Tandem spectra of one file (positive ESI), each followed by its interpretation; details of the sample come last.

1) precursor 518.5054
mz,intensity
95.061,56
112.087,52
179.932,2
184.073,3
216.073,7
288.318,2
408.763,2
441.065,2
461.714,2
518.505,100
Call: Tentatively CCCCCCCCCCCCCCCCCCCCCCCCCCCC(=O)NCCc1c[nH]cn1 or a related isomer (C33H63N3O, [M+H]+). (p = 0.53). Eluted at 976 s.
Structure candidates for C33H63N3O [M+H]+, most likely first: 53% CCCCCCCCCCCCCCCCCCCCCCCCCCCC(=O)NCCc1c[nH]cn1; 47% not listed

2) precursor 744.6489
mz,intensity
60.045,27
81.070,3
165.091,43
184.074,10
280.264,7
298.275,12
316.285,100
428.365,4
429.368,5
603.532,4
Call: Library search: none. Tentative formulas, best first: C47H86NO5+ (score 0.73, explains 82%). By mass alone: 60.045 C2H6NO+. Eluted at 1011 s.

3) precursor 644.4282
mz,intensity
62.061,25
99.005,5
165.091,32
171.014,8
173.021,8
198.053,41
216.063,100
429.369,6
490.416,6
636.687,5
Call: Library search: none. Tentative formulas, best first: C32H64NNaO8P+ (score 0.27, explains 72%). By mass alone: 62.061 C2H8NO+. Eluted at 951 s.

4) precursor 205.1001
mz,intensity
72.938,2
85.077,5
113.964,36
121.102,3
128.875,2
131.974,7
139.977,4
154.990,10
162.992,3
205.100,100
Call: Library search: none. No formula scored well. By mass alone: 85.077 C4H9N2+. Eluted at 1006 s.

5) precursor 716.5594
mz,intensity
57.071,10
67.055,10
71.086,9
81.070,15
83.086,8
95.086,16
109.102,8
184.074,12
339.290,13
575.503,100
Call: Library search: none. Tentative formulas, best first: C40H79NO7P+ (score 0.84, explains 96%). If right, neutral C40H78NO7P, [M+H]+. By mass alone: 95.086 C7H11+, 81.070 C6H9+, 67.055 C5H7+. Eluted at 996 s.

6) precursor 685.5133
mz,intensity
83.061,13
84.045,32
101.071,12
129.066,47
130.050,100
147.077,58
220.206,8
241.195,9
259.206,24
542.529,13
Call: Likely formula C41H68N2O6 ([M+H]+, ion C41H69N2O6+). (p = 0.85). Eluted at 924 s.
Structure candidates for C41H68N2O6 [M+H]+, most likely first: 30% CCCCCC=CCC=CCCCCCCCC(=O)OC(C)C=CCC=CCC=CCCCCCCCC(=O)NC(CCC(N)=O)C(=O)O; 70% not listed

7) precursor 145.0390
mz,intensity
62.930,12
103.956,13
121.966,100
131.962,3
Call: Reads as inorganic or metal-containing ion. (p = 0.80). Eluted at 979 s.

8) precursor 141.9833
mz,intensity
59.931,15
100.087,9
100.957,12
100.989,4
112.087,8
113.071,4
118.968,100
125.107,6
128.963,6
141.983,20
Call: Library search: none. No formula scored well. Eluted at 942 s.

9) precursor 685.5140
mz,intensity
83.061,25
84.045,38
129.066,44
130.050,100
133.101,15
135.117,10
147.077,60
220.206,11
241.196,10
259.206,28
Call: Main product ions: 147.077 C5H11N2O3+, 130.050 C5H8NO3+, 129.066 C5H9N2O2+, 84.045 C4H6NO+. Likely formula C41H68N2O6 ([M+H]+, ion C41H69N2O6+). (p = 0.86). Eluted at 945 s.
Structure candidates for C41H68N2O6 [M+H]+, most likely first: 30% CCCCCC=CCC=CCCCCCCCC(=O)OC(C)C=CCC=CCC=CCCCCCCCC(=O)NC(CCC(N)=O)C(=O)O; 70% not listed

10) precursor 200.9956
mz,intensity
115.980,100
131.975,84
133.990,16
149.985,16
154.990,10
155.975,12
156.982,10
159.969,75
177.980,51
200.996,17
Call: Reads as inorganic or metal-containing ion. (p = 0.80). Eluted at 1017 s.

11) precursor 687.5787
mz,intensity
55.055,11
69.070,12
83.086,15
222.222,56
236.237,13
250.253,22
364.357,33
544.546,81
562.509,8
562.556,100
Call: Assigned ions: 562.556 C37H72NO2+, 544.546 C37H70NO+, 364.357 C24H46NO+, 222.222 C15H28N+. Tentative composition C39H80N2O5P+. (p = 0.61). Eluted at 953 s.
Structure candidates for C39H79N2O5P [M+H]+, most likely first: 9% CCCCCCCCCCC=CC(O)C(COP(=O)(O)CCN)NC(=O)CCCCCCCCCCCCCCCCCCCCC (in silico); 5% CCCCCCCCCCCCC=CC(O)C(COP(=O)(O)CCN)NC(=O)CCCCCCCCCCCCCCCCCCC (in silico); 86% not listed

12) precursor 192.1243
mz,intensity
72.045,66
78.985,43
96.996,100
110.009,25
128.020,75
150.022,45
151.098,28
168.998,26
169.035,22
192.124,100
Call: Ion formula C9H14N5+; adduct and structure open. A better scan would help confirm this. Eluted at 968 s.

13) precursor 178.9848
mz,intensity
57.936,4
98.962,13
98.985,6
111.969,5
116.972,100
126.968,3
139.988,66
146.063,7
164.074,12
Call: Reads as inorganic or metal-containing ion. (p = 0.80). Eluted at 978 s.

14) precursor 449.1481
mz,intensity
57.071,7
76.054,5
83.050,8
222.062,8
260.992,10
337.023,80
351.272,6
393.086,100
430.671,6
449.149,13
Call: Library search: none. Tentative formulas, best first: C21H26N2O7P+ (score 0.27, explains 81%). Precursor loses C4H8 to 393.086. By mass alone: 83.050 C5H7O+, 57.071 C4H9+. Eluted at 904 s.

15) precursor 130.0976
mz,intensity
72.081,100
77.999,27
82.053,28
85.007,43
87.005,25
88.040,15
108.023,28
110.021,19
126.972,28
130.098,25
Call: Ion formula C5H12N3O+; adduct and structure open. Eluted at 978 s.

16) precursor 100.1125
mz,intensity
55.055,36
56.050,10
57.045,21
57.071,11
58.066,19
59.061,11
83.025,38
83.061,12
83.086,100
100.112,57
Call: Peaks explained: 83.086 C6H11+, 58.066 C3H8N+, 55.055 C4H7+. Likely formula C6H13N ([M+H]+, ion C6H14N+). Likely class: Organonitrogen compounds. (p = 0.86). Eluted at 985 s.
Structure candidates for C6H13N [M+H]+, most likely first: 25% Cyclohexylamine, NC1CCCCC1; 75% not listed

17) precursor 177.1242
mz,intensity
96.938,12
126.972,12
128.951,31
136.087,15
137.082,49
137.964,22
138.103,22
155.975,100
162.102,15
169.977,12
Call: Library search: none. No formula scored well. By mass alone: 138.103 C7H12N3+. Eluted at 1019 s.

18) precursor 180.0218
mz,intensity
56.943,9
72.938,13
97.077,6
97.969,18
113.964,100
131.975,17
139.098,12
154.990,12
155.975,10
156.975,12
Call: Reads as inorganic or metal-containing ion. (p = 0.80). Eluted at 994 s.

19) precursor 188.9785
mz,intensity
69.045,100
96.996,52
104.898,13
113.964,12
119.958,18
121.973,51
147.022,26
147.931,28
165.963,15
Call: Reads as inorganic or metal-containing ion. (p = 0.80). Eluted at 926 s.

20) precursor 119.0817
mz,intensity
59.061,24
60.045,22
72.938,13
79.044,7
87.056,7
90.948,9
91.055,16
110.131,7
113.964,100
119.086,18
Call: Ion formula C4H11N2O2+; adduct and structure open. This ion alone may not settle the call. Some main peaks are unassigned, so the spectrum may be mixed. Eluted at 952 s.

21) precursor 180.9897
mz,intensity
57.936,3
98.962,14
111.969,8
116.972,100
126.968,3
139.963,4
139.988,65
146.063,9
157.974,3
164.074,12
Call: Reads as inorganic or metal-containing ion. (p = 0.80). Eluted at 924 s.

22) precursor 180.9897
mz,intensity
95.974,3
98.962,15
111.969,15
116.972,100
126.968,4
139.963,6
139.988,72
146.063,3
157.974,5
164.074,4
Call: Reads as inorganic or metal-containing ion. (p = 0.80). Eluted at 1017 s.

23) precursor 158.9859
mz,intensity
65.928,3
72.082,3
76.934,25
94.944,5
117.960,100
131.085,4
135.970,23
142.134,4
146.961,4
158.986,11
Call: Reads as inorganic or metal-containing ion. (p = 0.80). Eluted at 978 s.

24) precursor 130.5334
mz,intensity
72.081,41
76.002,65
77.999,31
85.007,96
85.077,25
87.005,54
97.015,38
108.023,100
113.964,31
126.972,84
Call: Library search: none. No formula scored well. Eluted at 911 s.

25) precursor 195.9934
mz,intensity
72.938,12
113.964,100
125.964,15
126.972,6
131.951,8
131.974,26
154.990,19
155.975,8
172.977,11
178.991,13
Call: Reads as inorganic or metal-containing ion. (p = 0.80). Eluted at 957 s.

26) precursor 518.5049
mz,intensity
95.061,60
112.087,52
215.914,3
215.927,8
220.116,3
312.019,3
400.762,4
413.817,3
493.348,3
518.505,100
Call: Ion formula C33H64N3O+; adduct and structure open. A better scan would help confirm this. (p = 0.98). Eluted at 921 s.

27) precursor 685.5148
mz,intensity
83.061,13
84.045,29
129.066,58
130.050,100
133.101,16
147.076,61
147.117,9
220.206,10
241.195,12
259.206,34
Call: Peaks explained: 259.206 C18H27O+, 147.076 C5H11N2O3+, 133.101 C10H13+, 130.050 C5H8NO3+, 129.066 C5H9N2O2+, 84.045 C4H6NO+. Likely formula C41H68N2O6 ([M+H]+, ion C41H69N2O6+). Likely class: Carboxylic acids and derivatives. (p = 0.86). Eluted at 904 s.
Structure candidates for C41H68N2O6 [M+H]+, most likely first: 30% CCCCCC=CCC=CCCCCCCCC(=O)OC(C)C=CCC=CCC=CCCCCCCCC(=O)NC(CCC(N)=O)C(=O)O; 70% not listed

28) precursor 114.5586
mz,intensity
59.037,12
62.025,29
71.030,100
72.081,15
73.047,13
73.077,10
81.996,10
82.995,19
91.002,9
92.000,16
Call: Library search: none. No formula scored well. Eluted at 926 s.

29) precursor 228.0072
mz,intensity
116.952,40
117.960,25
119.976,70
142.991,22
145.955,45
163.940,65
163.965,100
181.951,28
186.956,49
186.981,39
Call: Reads as inorganic or metal-containing ion. (p = 0.80). Eluted at 1003 s.

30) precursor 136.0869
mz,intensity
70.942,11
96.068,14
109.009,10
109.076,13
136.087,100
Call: Likely formula C7H9N3 ([M+H]+, ion C7H10N3+). (p = 0.89). Eluted at 943 s.

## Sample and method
MS platform: Q Exactive
Method: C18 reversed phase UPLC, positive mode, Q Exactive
Run type: blank
Dataset: Massive Cotton pos gutcontent faeces
